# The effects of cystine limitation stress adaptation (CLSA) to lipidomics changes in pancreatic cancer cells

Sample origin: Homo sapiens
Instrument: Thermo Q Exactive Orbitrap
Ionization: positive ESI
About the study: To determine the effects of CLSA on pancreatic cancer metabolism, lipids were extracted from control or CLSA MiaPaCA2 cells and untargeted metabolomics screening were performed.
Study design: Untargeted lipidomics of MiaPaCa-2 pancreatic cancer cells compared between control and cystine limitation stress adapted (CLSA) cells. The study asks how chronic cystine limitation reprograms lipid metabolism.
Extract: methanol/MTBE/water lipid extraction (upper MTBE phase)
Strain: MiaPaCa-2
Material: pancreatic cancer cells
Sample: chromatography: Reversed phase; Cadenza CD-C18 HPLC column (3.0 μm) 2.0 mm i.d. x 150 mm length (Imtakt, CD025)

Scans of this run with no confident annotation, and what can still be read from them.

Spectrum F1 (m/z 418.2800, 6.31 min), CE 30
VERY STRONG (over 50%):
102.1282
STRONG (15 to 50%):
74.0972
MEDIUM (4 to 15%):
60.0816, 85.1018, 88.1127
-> Best ion formula, uncertain: C21H40NO7+. This spectrum alone may not be enough to confirm it.
Peak formulas, by exact mass: 85.1018 C6H13+

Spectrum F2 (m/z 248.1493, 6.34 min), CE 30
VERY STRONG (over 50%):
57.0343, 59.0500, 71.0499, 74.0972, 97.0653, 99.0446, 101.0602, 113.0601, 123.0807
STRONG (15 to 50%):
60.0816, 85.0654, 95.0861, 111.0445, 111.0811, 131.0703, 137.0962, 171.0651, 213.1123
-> Best ion formula, uncertain: C11H22NO5+.
Peak formulas, by exact mass: 57.0343 C3H5O+ loss of C8H17NO4; 59.0500 C3H7O+ loss of C8H15NO4; 71.0499 C4H7O+ loss of C7H15NO4; 85.0654 C5H9O+ loss of C6H13NO4; 95.0861 C7H11+ loss of C4H11NO5; 97.0653 C6H9O+ loss of C5H13NO4; 99.0446 C5H7O2+ loss of C6H15NO3; 101.0602 C5H9O2+ loss of C6H13NO3; 111.0445 C6H7O2+ loss of C5H15NO3; 111.0811 C7H11O+ loss of C4H11NO4; 113.0601 C6H9O2+ loss of C5H13NO3; 123.0807 C8H11O+ loss of C3H11NO4; 131.0703 C6H11O3+ loss of C5H11NO2; 137.0962 C9H13O+ loss of C2H9NO4; 171.0651 C8H11O4+ loss of C3H11NO; 213.1123 C11H17O4+ loss of H2O + NH3

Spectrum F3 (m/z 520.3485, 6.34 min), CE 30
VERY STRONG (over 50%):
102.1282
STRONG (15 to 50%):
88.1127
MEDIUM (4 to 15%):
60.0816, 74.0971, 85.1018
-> Low-mass fragments fit 102.1282 C6H16N+, 88.1127 C5H14N+, 85.1018 C6H13+, 74.0971 C4H12N+. Tentative formulas, best first: C26H50NO9+ (78% of fragment height).

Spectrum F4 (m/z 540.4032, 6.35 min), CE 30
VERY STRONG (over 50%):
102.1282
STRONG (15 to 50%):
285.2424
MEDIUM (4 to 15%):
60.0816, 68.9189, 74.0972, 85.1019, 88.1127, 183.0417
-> Tentative formulas, best first: C27H59NO7P+ (83% of fragment height); C34H54NO4+ (77% of fragment height). The first would be C27H58NO7P as [M+H]+. If C27H59NO7P+: peaks explained: 285.2424 C17H33O3+, 183.0417 C5H12O5P+, 102.1282 C6H16N+, 88.1127 C5H14N+, 85.1019 C6H13+, 74.0972 C4H12N+, 60.0816 C3H10N+.

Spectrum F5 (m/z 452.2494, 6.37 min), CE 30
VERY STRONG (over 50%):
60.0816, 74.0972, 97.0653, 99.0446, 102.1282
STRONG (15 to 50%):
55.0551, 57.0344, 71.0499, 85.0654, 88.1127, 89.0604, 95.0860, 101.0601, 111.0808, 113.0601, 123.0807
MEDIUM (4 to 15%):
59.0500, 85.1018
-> Low-mass fragments fit 123.0807 C8H11O+, 113.0601 C6H9O2+, 111.0808 C7H11O+, 102.1282 C6H16N+, 101.0601 C5H9O2+, 99.0446 C5H7O2+, 97.0653 C6H9O+, 95.0860 C7H11+, 89.0604 C4H9O2+, 88.1127 C5H14N+, 85.1018 C6H13+, 85.0654 C5H9O+, 74.0972 C4H12N+, 71.0499 C4H7O+, 59.0500 C3H7O+. Commonly read as 89.0604 (polyethylene glycol unit), though other structures fit.

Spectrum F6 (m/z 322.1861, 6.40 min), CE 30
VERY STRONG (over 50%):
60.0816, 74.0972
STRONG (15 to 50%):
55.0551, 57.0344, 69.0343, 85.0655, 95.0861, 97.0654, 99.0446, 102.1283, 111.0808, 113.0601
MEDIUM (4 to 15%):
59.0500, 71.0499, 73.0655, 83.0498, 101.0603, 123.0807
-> Best ion formula, uncertain: C14H28NO7+.
Peak formulas, by exact mass: 55.0551 C4H7+; 57.0344 C3H5O+; 59.0500 C3H7O+; 69.0343 C4H5O+; 71.0499 C4H7O+; 73.0655 C4H9O+; 83.0498 C5H7O+; 85.0655 C5H9O+; 95.0861 C7H11+; 97.0654 C6H9O+; 99.0446 C5H7O2+; 101.0603 C5H9O2+; 111.0808 C7H11O+; 113.0601 C6H9O2+; 123.0807 C8H11O+ loss of C6H17NO6

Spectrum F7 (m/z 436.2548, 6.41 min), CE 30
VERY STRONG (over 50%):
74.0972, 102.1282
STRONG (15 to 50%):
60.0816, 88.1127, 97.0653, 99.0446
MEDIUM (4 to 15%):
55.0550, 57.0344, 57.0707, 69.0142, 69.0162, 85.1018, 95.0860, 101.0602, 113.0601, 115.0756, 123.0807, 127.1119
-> Best ion formula, uncertain: C20H38NO9+. This spectrum alone may not be enough to confirm it.
Peak formulas, by exact mass: 55.0550 C4H7+; 57.0344 C3H5O+; 57.0707 C4H9+; 85.1018 C6H13+; 95.0860 C7H11+; 97.0653 C6H9O+; 99.0446 C5H7O2+; 101.0602 C5H9O2+; 113.0601 C6H9O2+; 115.0756 C6H11O2+; 123.0807 C8H11O+; 127.1119 C8H15O+

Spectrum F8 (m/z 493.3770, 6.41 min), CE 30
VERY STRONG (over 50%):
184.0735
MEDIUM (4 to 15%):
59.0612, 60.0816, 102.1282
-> Best ion formula, uncertain: C25H54N2O5P+.
Peak formulas, by exact mass: 59.0612 C2H7N2+; 60.0816 C3H10N+; 102.1282 C6H16N+; 184.0735 C5H15NO4P+
Possible structures for C25H53N2O5P [M+H]+ (probability): 26% CCCCCCCCCCCCCCCCCC(=O)NCCOP(=O)([O-])OCC[N+](C)(C)C; 10% CCCCCCCCCCCCCC(=O)NC(CCCC)COP(=O)([O-])OCC[N+](C)(C)C; 64% something else

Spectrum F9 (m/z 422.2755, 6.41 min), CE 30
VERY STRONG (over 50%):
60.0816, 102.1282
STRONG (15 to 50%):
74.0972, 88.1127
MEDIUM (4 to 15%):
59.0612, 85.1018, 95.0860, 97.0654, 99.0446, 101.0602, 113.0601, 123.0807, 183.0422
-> Low-mass fragments fit 102.1282 C6H16N+, 101.0602 C5H9O2+, 99.0446 C5H7O2+, 97.0654 C6H9O+, 95.0860 C7H11+, 88.1127 C5H14N+, 85.1018 C6H13+, 74.0972 C4H12N+.

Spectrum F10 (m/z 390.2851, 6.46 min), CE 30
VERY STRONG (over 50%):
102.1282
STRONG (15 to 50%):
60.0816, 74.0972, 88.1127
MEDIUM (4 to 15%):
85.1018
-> Low-mass fragments fit 102.1282 C6H16N+, 88.1127 C5H14N+, 85.1018 C6H13+, 74.0972 C4H12N+, 60.0816 C3H10N+. Tentative formulas, best first: C20H40NO6+ (96% of fragment height). The spectrum may be mixed.

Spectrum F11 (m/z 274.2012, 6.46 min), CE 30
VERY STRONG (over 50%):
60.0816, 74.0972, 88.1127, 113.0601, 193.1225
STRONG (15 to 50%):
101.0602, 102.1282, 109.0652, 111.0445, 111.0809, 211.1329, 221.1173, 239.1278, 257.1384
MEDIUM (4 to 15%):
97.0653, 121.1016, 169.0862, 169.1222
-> Best ion formula, uncertain: C14H28NO4+. The spectrum may be mixed.
Peak formulas, by exact mass: 97.0653 C6H9O+ loss of C8H19NO3; 101.0602 C5H9O2+ loss of C9H19NO2; 109.0652 C7H9O+ loss of C7H19NO3; 111.0445 C6H7O2+ loss of C8H21NO2; 111.0809 C7H11O+ loss of C7H17NO3; 113.0601 C6H9O2+ loss of C8H19NO2; 121.1016 C9H13+ loss of C5H15NO4; 169.1222 C10H17O2+ loss of C4H11NO2; 193.1225 C12H17O2+ loss of C2H11NO2; 211.1329 C12H19O3+ loss of C2H9NO

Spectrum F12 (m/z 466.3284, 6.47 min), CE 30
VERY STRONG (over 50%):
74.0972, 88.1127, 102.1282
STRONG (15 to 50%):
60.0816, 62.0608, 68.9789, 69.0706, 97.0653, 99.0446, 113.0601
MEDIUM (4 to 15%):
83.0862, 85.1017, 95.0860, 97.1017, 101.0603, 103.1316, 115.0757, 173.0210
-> Best ion formula, uncertain: C23H49NO6P+. This spectrum alone may not be enough to confirm it.
Peak formulas, by exact mass: 60.0816 C3H10N+; 62.0608 C2H8NO+; 69.0706 C5H9+; 74.0972 C4H12N+; 83.0862 C6H11+; 85.1017 C6H13+; 88.1127 C5H14N+; 95.0860 C7H11+; 97.0653 C6H9O+; 97.1017 C7H13+; 99.0446 C5H7O2+; 101.0603 C5H9O2+; 102.1282 C6H16N+; 113.0601 C6H9O2+; 115.0757 C6H11O2+; 173.0210 C3H10O6P+

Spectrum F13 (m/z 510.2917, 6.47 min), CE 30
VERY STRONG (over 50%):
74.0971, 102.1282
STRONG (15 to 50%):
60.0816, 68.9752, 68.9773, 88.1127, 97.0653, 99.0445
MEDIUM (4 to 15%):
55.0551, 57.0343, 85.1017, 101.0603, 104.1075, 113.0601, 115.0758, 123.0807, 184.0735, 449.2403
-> Tentative formulas, best first: C23H44NO11+ (82% of fragment height). If C23H44NO11+: assigned ions: 449.2403 C21H37O10+, 123.0807 C8H11O+, 115.0758 C6H11O2+, 113.0601 C6H9O2+, 101.0603 C5H9O2+, 99.0445 C5H7O2+, 97.0653 C6H9O+, 85.1017 C6H13+, 57.0343 C3H5O+, 55.0551 C4H7+.

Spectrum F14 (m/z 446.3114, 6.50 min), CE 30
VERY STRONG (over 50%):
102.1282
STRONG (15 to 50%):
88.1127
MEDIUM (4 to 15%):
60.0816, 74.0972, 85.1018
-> Tentative formulas, best first: C23H44NO7+ (89% of fragment height). If C23H44NO7+: main product ions: 102.1282 C6H16N+, 88.1127 C5H14N+, 85.1018 C6H13+, 74.0972 C4H12N+, 60.0816 C3H10N+.

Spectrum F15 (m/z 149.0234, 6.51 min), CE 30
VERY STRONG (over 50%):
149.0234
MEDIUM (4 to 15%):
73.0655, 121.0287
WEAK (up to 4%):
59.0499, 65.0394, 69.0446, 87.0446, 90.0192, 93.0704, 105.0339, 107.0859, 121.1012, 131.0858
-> Composition C8H5O3+; not identified further.

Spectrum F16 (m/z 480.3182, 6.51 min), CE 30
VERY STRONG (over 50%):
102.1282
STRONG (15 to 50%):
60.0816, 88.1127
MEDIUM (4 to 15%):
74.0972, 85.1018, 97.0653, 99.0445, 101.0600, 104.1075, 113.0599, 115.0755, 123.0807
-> Tentative formulas, best first: C23H46NO9+ (95% of fragment height). If C23H46NO9+: fragments: 123.0807 C8H11O+, 115.0755 C6H11O2+, 113.0599 C6H9O2+, 101.0600 C5H9O2+, 99.0445 C5H7O2+, 97.0653 C6H9O+, 85.1018 C6H13+.

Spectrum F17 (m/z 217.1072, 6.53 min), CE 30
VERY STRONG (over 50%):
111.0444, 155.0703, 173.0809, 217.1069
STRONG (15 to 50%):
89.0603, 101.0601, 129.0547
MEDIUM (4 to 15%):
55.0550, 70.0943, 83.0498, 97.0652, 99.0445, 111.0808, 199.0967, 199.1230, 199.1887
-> Likely formula C10H16O5 ([M+H]+, ion C10H17O5+).
Peak formulas, by exact mass: 55.0550 C4H7+ loss of C6H10O5; 83.0498 C5H7O+ loss of C5H10O4; 89.0603 C4H9O2+ loss of C6H8O3; 97.0652 C6H9O+ loss of C4H8O4; 99.0445 C5H7O2+ loss of C5H10O3; 101.0601 C5H9O2+ loss of C5H8O3; 111.0444 C6H7O2+ loss of C4H10O3; 111.0808 C7H11O+ loss of C3H6O4; 129.0547 C6H9O3+ loss of C4H8O2; 155.0703 C8H11O3+ loss of C2H6O2; 173.0809 C8H13O4+ loss of C2H4O; 199.0967 C10H15O4+ loss of H2O; 217.1069 C10H17O5+ precursor
Possible structures (probability): 29% Lactone G (AA-DEG), O=C1CCCCC(=O)OCCOCCO1 as [M+H]+; 5% bis(2-hydroxyethyl) hexanedioate, O=C(CCCCC(=O)OCCO)OCCO as [M+H-H2O]+; 66% something else

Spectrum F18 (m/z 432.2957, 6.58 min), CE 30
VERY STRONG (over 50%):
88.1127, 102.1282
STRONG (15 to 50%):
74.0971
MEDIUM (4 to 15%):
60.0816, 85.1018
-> Best ion formula, uncertain: C22H42NO7+.
Peak formulas, by exact mass: 85.1018 C6H13+

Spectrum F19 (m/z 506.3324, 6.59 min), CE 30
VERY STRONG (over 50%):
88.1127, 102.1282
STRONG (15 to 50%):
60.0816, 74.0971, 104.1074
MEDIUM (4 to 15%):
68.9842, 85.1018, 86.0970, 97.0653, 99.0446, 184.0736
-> Best ion formula, uncertain: C25H48NO9+. This spectrum alone may not be enough to confirm it.
Peak formulas, by exact mass: 85.1018 C6H13+; 97.0653 C6H9O+; 99.0446 C5H7O2+

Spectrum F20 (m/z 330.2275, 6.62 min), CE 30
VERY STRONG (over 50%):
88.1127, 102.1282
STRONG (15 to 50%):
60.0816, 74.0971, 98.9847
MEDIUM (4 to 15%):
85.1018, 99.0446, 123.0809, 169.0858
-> Best ion formula, uncertain: C17H32NO5+. This ion alone may not settle the call.
Peak formulas, by exact mass: 60.0816 C3H10N+; 74.0971 C4H12N+; 85.1018 C6H13+; 88.1127 C5H14N+; 99.0446 C5H7O2+; 102.1282 C6H16N+; 123.0809 C8H11O+; 169.0858 C9H13O3+ loss of C8H19NO2

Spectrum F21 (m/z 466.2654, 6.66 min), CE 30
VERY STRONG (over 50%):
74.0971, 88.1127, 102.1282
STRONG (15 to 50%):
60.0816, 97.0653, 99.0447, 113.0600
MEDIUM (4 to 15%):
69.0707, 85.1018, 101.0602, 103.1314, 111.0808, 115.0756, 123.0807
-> Tentative formulas, best first: C21H40NO10+ (94% of fragment height). If C21H40NO10+: main product ions: 123.0807 C8H11O+, 115.0756 C6H11O2+, 113.0600 C6H9O2+, 111.0808 C7H11O+, 101.0602 C5H9O2+, 99.0447 C5H7O2+, 97.0653 C6H9O+, 85.1018 C6H13+, 69.0707 C5H9+.

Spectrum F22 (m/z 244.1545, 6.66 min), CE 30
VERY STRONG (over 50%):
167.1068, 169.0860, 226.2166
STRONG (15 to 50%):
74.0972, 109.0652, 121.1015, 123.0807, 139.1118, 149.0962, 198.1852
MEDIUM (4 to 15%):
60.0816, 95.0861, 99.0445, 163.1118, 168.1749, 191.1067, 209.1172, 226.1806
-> Composition C12H22NO4+; not identified further.
Peak formulas, by exact mass: 95.0861 C7H11+ loss of C5H11NO4; 99.0445 C5H7O2+ loss of C7H15NO2; 109.0652 C7H9O+ loss of C5H13NO3; 121.1015 C9H13+ loss of C3H9NO4; 123.0807 C8H11O+ loss of C4H11NO3; 139.1118 C9H15O+ loss of C3H7NO3; 149.0962 C10H13O+ loss of C2H9NO3; 163.1118 C11H15O+ loss of CH7NO3; 167.1068 C10H15O2+ loss of C2H7NO2; 169.0860 C9H13O3+ loss of C3H9NO; 191.1067 C12H15O2+ loss of 2 H2O + NH3; 209.1172 C12H17O3+ loss of H2O + NH3

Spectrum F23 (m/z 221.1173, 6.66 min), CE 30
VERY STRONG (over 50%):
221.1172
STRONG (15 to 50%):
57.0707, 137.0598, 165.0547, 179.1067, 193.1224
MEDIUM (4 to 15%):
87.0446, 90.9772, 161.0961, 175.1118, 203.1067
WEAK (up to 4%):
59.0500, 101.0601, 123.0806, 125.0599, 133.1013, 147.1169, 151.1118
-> Likely formula C13H16O3 ([M+H]+, ion C13H17O3+).
Peak formulas, by exact mass: 57.0707 C4H9+ loss of C9H8O3; 59.0500 C3H7O+ loss of C10H10O2; 87.0446 C4H7O2+ loss of C9H10O; 101.0601 C5H9O2+ loss of C8H8O; 123.0806 C8H11O+ loss of C5H6O2; 125.0599 C7H9O2+ loss of C6H8O; 133.1013 C10H13+ loss of C3H4O3; 137.0598 C8H9O2+ loss of C5H8O; 147.1169 C11H15+ loss of C2H2O3; 151.1118 C10H15O+ loss of C3H2O2; 161.0961 C11H13O+ loss of C2H4O2; 165.0547 C9H9O3+ loss of C4H8; 175.1118 C12H15O+ loss of CH2O2; 179.1067 C11H15O2+ loss of C2H2O; 193.1224 C12H17O2+ loss of CO; 203.1067 C13H15O2+ loss of H2O; 221.1172 C13H17O3+ precursor

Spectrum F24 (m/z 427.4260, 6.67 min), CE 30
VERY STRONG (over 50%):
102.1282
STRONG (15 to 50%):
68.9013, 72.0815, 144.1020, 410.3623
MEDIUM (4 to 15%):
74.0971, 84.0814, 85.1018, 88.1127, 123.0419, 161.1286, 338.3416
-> Low-mass fragments fit 161.1286 C7H17N2O2+, 144.1020 C7H14NO2+, 102.1282 C6H16N+, 88.1127 C5H14N+, 85.1018 C6H13+, 84.0814 C5H10N+, 74.0971 C4H12N+, 72.0815 C4H10N+. Tentative formulas, best first: C26H55N2O2+ (75% of fragment height).

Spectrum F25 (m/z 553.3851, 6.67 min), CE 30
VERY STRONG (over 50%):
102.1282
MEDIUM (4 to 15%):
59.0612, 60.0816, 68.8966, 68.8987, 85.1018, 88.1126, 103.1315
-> Tentative formulas, best first: C30H53N2O7+ (66% of fragment height). If C30H53N2O7+: fragment formulas: 102.1282 C6H16N+, 88.1126 C5H14N+, 85.1018 C6H13+, 60.0816 C3H10N+, 59.0612 C2H7N2+.
